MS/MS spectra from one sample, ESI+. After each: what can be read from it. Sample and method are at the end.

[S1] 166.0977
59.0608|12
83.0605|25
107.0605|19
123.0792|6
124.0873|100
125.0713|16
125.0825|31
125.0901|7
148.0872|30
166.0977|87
Likely formula C8H11N3O ([M+H]+, ion C8H12N3O+). tR 494 s.
Possible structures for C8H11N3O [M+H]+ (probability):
- N-(2,5-dimethylpyrimidin-4-yl)acetamide, CC(=O)Nc1nc(C)ncc1C (in silico) 0.09
- CC(=O)Nc1cnc(C)nc1C (in silico) 0.04
- CC(=O)Nc1nc(C)cnc1C (in silico) 0.04
- none of these 0.83
Peaks:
- m/z 166.0977 precursor
- m/z 148.0872 C8H10N3+
- m/z 125.0713 C6H9N2O+
- m/z 124.0873 C6H10N3+
- m/z 107.0605 C6H7N2+
- m/z 83.0605 C4H7N2+
- m/z 59.0608 C2H7N2+

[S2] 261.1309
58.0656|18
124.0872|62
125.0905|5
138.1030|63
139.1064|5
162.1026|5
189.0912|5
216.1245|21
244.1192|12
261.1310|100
Ion formula probably C10H22NaO6+. This ion alone may not settle the call. tR 495 s.

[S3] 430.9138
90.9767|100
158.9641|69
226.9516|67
Probably not a sample metabolite as such: salt cluster ion, C6H6O12Na7+. tR 496 s.

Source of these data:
Sample origin: Homo sapiens
Acquired on: Q Exactive
Study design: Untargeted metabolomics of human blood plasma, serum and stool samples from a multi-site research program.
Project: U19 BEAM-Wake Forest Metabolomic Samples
